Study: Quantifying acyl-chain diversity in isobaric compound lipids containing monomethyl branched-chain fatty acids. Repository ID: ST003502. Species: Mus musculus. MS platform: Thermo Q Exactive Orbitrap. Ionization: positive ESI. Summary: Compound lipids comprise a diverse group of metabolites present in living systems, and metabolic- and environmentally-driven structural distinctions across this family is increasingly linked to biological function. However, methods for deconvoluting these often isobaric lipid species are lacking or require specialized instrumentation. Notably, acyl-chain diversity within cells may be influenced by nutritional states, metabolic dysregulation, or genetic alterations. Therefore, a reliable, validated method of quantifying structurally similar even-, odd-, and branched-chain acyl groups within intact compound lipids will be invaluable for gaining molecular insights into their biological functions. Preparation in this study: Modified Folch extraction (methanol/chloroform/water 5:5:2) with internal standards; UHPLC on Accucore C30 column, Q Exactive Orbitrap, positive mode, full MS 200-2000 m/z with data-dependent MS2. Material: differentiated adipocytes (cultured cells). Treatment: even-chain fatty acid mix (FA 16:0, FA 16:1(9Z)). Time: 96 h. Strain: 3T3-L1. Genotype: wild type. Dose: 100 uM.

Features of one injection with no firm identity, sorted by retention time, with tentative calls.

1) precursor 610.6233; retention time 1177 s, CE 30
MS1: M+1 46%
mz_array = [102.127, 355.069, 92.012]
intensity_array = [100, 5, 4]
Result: Ranked ion formulas (unconfirmed): C38H80N3O2+, score 0.70. Top candidate: [M+H]+ of C38H79N3O2. By mass alone: 102.127 C6H16N+.

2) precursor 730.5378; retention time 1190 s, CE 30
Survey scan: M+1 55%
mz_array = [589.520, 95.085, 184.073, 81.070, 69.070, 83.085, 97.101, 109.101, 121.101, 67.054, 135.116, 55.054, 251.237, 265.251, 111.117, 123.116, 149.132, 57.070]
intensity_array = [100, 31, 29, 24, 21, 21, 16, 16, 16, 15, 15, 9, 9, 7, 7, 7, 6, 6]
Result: Composition C40H77NO8P+; not identified further. Likely class: Glycerophospholipids. Confidence 1.00.
Fragment ions: 251.237 = C17H31O+; 184.073 = C5H15NO4P+; 149.132 = C11H17+; 135.116 = C10H15+; 123.116 = C9H15+; 121.101 = C9H13+; 111.117 = C8H15+; 109.101 = C8H13+; 97.101 = C7H13+; 95.085 = C7H11+; 83.085 = C6H11+; 81.070 = C6H9+; 69.070 = C5H9+; 67.054 = C5H7+; 57.070 = C4H9+; 55.054 = C4H7+

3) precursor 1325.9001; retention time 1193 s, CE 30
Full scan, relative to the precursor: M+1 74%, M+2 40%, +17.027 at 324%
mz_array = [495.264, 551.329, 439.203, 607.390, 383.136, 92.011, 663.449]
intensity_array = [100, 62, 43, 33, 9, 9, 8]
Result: Likely Tris(2,4-di-tert-butylphenyl)phosphate, CC(C)(C)c1ccc(OP(=O)(Oc2ccc(C(C)(C)C)cc2C(C)(C)C)Oc2ccc(C(C)(C)C)cc2C(C)(C)C)c(C(C)(C)C)c1 (C42H63O4P, [2M+H]+). This ion alone may not settle the call. Confidence 0.71.
Fragment ions: 495.264 = C30H40O4P+; 439.203 = C26H32O4P+; 383.136 = C15H29O7P2+
